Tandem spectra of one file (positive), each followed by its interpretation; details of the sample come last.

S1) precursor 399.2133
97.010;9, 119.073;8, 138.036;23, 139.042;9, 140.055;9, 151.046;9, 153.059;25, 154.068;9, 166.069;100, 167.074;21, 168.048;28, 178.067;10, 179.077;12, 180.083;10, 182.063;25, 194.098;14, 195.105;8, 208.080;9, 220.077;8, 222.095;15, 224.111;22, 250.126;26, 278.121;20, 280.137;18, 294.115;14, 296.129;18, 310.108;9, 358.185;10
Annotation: Best ion formula, uncertain: C20H35N2O2S2+. Elutes at 605 s.
Annotated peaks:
358.185 C18H32NO2S2+ (loss of C2H3N)
280.137 C15H22NO2S+ (loss of C5H13NS)
278.121 C15H20NO2S+ (loss of C5H15NS)
250.126 C14H20NOS+ (loss of C6H15NOS)
222.095 C12H16NOS+ (loss of C8H19NOS)
182.063 C9H12NOS+
179.077 C10H13NS+•
97.010 C5H5S+

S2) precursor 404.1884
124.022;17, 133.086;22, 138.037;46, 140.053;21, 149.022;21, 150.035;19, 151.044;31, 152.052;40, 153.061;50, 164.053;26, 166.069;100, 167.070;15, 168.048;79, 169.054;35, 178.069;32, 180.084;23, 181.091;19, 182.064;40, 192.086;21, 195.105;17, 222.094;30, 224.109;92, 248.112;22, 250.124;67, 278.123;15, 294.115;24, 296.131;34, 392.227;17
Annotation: Candidate ion formulas, none certain: C22H30NO4S+, score 0.26. Elutes at 610 s.

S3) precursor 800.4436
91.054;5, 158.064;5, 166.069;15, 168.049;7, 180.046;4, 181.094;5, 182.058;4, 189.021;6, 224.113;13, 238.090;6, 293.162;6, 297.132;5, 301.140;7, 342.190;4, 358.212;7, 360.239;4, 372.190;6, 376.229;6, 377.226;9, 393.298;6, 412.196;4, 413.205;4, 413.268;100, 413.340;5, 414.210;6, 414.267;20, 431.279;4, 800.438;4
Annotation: Best ion formula, uncertain: C40H66NO15+. Elutes at 621 s.
Annotated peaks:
800.438 C40H66NO15+ (precursor)
431.279 C26H39O5+
414.267 C18H40NO9+
414.210 C20H32NO8+
413.340 C28H45O2+
413.268 C26H37O4+
412.196 C20H30NO8+
393.298 C24H41O4+
377.226 C29H29+
376.229 C25H30NO2+
360.239 C18H34NO6+
342.190 C17H28NO6+
297.132 C15H21O6+
91.054 C7H7+

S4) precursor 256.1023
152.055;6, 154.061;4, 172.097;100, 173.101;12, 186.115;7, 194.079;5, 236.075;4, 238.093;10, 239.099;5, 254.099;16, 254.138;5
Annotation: Candidate ion formulas, none certain: C8H18NO8+, score 0.83. Elutes at 629 s.

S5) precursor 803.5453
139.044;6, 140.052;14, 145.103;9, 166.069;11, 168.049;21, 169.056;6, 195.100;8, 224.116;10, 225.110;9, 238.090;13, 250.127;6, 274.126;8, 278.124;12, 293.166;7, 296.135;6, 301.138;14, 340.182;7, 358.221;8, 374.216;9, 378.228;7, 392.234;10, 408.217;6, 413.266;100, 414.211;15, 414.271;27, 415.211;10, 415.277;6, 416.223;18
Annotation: Ion formula C48H76NaO8+; adduct and structure open. Elutes at 631 s.

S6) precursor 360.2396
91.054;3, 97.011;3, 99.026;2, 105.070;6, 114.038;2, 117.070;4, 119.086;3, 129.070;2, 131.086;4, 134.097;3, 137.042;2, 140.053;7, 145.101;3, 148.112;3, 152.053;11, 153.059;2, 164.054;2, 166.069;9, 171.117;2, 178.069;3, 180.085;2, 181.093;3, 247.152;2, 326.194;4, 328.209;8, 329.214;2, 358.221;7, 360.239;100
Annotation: By mass alone: 171.117 C13H15+, 148.112 C10H14N+, 145.101 C11H13+, 134.097 C9H12N+, 131.086 C10H11+, 129.070 C10H9+, 119.086 C9H11+, 117.070 C9H9+, 105.070 C8H9+, 91.054 C7H7+. Possible markers: 91.054 (benzyl or tropylium). Elutes at 644 s.

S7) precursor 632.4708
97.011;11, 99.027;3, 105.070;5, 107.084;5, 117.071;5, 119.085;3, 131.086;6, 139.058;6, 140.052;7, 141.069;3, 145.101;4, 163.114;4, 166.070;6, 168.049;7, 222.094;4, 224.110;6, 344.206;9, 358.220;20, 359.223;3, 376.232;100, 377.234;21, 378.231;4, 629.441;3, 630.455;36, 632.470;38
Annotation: By mass alone: 131.086 C10H11+, 105.070 C8H9+. Elutes at 646 s.

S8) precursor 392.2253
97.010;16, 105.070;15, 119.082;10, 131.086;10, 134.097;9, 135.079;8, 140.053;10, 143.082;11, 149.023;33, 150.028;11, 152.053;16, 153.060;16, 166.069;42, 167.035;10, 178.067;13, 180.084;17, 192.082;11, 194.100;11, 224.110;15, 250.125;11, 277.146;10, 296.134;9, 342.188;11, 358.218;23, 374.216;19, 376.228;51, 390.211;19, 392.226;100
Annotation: Best ion formula, uncertain: C22H34NO3S+. Elutes at 652 s.
Annotated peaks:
392.226 C22H34NO3S+ (precursor)
374.216 C22H32NO2S+ (loss of H2O)
342.188 C21H28NOS+ (loss of CH6O2)
250.125 C14H20NOS+ (loss of C8H14O2)
194.100 C11H16NS+ (loss of C11H18O3)
149.023 C8H5O3+
135.079 C9H11O+
134.097 C9H12N+
131.086 C10H11+
105.070 C8H9+
97.010 C5H5S+

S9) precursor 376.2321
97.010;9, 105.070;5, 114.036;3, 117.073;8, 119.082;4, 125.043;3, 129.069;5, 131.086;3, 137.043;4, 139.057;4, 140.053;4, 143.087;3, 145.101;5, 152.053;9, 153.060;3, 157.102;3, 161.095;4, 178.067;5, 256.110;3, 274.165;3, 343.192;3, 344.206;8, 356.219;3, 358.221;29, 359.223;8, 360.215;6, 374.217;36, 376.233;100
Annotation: Candidate ion formulas, none certain: C22H34NO2S+, score 0.69. If right, neutral C22H33NO2S, [M+H]+. If C22H34NO2S+: assigned ions: 358.221 C22H32NOS+, 344.206 C21H30NOS+, 161.095 C11H13O+, 157.102 C12H13+, 145.101 C11H13+, 139.057 C8H11S+, 137.043 C8H9S+, 131.086 C10H11+, 129.069 C10H9+, 125.043 C7H9S+, 117.073 C6H13S+, 114.036 C5H8NS+, 105.070 C8H9+, 97.010 C5H5S+. Mass differences fit H2O to 358.221, CH4O to 344.206. Elutes at 659 s.

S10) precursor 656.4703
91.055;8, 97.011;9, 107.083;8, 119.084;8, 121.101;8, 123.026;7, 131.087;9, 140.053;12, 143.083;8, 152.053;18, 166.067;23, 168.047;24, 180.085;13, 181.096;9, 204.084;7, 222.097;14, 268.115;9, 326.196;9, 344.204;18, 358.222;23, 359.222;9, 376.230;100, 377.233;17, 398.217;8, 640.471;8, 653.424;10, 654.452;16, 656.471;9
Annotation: By mass alone: 121.101 C9H13+, 91.055 C7H7+. Elutes at 673 s.

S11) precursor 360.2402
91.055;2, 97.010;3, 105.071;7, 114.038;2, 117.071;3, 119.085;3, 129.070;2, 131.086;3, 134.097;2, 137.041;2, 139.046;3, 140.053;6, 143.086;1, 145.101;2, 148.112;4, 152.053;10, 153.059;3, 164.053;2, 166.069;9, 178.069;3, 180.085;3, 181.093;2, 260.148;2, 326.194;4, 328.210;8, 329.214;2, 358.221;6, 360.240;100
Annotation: By mass alone: 148.112 C10H14N+, 145.101 C11H13+, 143.086 C11H11+, 134.097 C9H12N+, 131.086 C10H11+, 129.070 C10H9+, 119.085 C9H11+, 117.071 C9H9+, 105.071 C8H9+, 91.055 C7H7+. Possible markers: 91.055 (benzyl or tropylium). Elutes at 676 s.

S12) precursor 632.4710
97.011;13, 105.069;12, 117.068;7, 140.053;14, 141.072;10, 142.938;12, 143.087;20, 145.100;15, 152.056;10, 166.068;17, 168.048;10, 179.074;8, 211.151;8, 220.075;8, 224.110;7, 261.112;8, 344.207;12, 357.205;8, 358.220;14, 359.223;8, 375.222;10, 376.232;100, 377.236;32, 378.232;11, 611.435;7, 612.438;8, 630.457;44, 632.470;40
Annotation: By mass alone: 105.069 C8H9+. Elutes at 677 s.

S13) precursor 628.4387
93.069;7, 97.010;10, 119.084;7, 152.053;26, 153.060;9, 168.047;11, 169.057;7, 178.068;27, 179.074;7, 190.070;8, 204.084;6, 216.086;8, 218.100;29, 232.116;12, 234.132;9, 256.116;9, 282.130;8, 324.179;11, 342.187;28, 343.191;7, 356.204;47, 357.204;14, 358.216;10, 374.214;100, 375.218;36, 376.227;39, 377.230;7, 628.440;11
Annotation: By mass alone: 93.069 C7H9+. Elutes at 681 s.

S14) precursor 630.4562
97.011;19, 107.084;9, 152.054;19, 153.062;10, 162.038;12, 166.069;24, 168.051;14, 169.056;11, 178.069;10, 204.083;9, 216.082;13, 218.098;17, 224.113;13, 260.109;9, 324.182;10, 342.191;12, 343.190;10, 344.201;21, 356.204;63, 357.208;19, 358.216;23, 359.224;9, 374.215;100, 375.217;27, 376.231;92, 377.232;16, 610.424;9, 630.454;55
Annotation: Unknown. Elutes at 684 s.

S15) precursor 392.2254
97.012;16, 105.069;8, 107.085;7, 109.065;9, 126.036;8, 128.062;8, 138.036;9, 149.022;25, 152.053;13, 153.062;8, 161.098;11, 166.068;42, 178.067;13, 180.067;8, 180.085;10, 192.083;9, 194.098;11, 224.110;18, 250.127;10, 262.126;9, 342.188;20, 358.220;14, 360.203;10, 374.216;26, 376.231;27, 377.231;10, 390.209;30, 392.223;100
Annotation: Best ion formula, uncertain: C22H34NO3S+. Elutes at 686 s.
Annotated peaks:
392.223 C22H34NO3S+ (precursor)
374.216 C22H32NO2S+ (loss of H2O)
342.188 C21H28NOS+ (loss of CH6O2)
262.126 C15H20NOS+ (loss of C7H14O2)
250.127 C14H20NOS+ (loss of C8H14O2)
192.083 C11H14NS+
128.062 C10H8+•
126.036 C6H8NS+
109.065 C7H9O+
107.085 C8H11+
105.069 C8H9+
97.012 C5H5S+

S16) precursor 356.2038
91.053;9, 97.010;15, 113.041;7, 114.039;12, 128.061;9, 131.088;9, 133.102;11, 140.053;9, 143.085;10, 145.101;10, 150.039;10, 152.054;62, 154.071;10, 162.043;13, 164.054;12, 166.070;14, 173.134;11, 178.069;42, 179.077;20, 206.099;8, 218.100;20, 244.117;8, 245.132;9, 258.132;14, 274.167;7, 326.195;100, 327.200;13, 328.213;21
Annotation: Candidate ion formulas, none certain: C22H30NOS+, score 0.28. By mass alone: 145.101 C11H13+, 133.102 C10H13+. Elutes at 691 s.

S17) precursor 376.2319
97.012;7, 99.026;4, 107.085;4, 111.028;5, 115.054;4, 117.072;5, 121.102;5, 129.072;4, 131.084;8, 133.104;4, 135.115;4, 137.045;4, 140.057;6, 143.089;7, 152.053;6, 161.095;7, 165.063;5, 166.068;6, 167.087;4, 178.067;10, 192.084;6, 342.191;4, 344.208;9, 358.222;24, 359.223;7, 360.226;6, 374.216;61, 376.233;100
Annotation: Candidate ion formulas, none certain: C22H34NO2S+, score 0.12. Mass differences fit H2O to 358.222. By mass alone: 115.054 C9H7+, 107.085 C8H11+. Elutes at 691 s.

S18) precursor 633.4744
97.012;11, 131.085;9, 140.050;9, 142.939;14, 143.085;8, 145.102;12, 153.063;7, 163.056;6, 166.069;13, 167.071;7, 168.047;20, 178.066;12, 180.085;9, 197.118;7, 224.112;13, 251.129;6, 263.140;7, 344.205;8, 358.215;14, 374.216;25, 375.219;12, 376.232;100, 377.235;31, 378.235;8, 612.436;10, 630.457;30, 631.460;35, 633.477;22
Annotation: By mass alone: 145.102 C11H13+, 131.085 C10H11+. Elutes at 693 s.

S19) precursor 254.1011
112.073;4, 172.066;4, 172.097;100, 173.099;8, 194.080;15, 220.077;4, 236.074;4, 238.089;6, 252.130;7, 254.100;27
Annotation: C10H17NNaO5+; most likely C10H17NO5 as [M+Na]+. No structure assigned. Likely class: Carboxylic acids and derivatives. Elutes at 698 s.
Ranked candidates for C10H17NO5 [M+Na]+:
2-[acetyl(2-acetyloxyethyl)amino]ethyl acetate, CC(=O)OCCN(CCOC(C)=O)C(C)=O (0.42)
(2-acetamido-3-acetyloxybutyl) acetate, CC(=O)NC(COC(C)=O)C(C)OC(C)=O (0.04)
CC(=O)OCC(COC(C)=O)N(C)C(C)=O (in silico) (0.03)
not listed (0.51)
Annotated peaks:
254.100 C10H17NNaO5+ (precursor)
194.080 C8H13NNaO3+ (loss of C2H4O2)
172.097 C8H14NO3+ (loss of C2H3NaO2)
112.073 C4H11NNaO+ (loss of C6H6O4)

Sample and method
Organism: Cyanobacteria
Mass spectrometer: maXis
Title: Cyanobacteria Plate 32 33 34
Accession: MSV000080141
